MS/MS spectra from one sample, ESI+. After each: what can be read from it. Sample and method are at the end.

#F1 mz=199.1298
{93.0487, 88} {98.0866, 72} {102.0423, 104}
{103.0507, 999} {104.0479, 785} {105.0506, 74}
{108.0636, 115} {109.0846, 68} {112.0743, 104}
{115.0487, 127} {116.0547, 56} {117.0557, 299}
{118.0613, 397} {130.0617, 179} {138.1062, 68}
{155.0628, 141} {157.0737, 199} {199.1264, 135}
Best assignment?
No formula scored well. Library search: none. It comes off at 445 s.

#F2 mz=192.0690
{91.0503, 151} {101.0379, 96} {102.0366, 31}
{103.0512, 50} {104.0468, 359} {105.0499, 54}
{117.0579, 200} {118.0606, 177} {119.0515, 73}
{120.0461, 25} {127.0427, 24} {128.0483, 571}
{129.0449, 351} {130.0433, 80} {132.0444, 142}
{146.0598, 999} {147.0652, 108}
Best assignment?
Reads as calcium adduct ion (CaC7H12N4+). It comes off at 453 s.

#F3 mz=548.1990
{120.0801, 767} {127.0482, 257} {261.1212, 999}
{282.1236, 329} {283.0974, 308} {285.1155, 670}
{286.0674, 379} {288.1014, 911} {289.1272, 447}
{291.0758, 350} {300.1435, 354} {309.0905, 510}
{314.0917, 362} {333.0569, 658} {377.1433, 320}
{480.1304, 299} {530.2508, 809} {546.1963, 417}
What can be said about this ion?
Losses from the precursor: C5H8 to 480.1304. Fragments with one fitting formula: 120.0801 C8H10N+. No formula scored well. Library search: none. It comes off at 435 s.

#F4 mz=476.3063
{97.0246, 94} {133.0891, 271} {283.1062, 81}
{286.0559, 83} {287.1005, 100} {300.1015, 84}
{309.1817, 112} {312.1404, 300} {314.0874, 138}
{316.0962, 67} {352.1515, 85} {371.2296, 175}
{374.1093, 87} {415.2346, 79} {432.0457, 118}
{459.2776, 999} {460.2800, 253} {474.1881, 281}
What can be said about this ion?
Losses from the precursor: NH3 to 459.2776. No formula scored well. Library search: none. It comes off at 454 s.

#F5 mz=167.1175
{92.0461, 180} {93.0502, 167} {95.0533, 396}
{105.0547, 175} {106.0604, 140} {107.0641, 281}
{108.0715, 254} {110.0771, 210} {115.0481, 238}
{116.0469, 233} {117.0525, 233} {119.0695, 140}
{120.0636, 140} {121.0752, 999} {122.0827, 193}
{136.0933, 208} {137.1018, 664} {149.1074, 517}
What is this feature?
Tentative composition C9H15N2O+. A better scan would help confirm this. Much of the strong signal is not assigned to this ion. It comes off at 441 s.

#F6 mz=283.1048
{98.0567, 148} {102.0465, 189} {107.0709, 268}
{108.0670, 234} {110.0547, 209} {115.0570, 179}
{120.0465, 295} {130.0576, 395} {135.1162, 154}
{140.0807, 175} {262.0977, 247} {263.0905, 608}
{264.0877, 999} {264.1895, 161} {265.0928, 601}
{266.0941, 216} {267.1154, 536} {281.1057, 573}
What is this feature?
Losses from the precursor: H2O to 265.0928, C6H8O6 to 107.0709. Fragments with one fitting formula: 140.0807 C6H10N3O+, 135.1162 C10H15+. No formula scored well. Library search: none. It comes off at 436 s.

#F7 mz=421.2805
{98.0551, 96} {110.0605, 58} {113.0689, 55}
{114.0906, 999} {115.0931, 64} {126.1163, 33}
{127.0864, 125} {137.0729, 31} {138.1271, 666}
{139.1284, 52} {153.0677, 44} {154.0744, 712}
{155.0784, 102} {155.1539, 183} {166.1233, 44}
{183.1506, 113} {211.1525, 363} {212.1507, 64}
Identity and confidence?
Tentative composition C22H37N4O4+. It comes off at 449 s.
Chance of each structure for C11H18N2O2 [2M+H]+: Cyclo(proline-leucine), CC(C)CC1NC(=O)C2CCCN2C1=O: 0.30; other: 0.70
Peaks: 110.0605 = C6H8NO+; 114.0906 = C6H12NO+; 127.0864 = C6H11N2O+; 138.1271 = C9H16N+; 155.1539 = C9H19N2+

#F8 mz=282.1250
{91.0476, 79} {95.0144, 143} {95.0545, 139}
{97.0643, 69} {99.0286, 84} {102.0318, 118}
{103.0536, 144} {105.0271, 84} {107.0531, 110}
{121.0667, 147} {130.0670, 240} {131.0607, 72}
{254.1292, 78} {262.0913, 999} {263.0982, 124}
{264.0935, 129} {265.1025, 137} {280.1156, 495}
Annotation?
Tentative composition C16H16N3O2+. Much of the strong signal is not assigned to this ion. It comes off at 447 s.

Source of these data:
Sample origin: Bacteria (unidentified marine isolate)
Mass spectrometer: micrOTOF-Q II
Study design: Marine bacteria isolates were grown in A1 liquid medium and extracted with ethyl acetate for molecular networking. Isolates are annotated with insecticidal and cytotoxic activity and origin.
Medium: A1 liquid medium
Material: bacterial culture extract
Extract: ethyl acetate
Insecticidal activity class: C
Setting: cnidarian-associated
Method: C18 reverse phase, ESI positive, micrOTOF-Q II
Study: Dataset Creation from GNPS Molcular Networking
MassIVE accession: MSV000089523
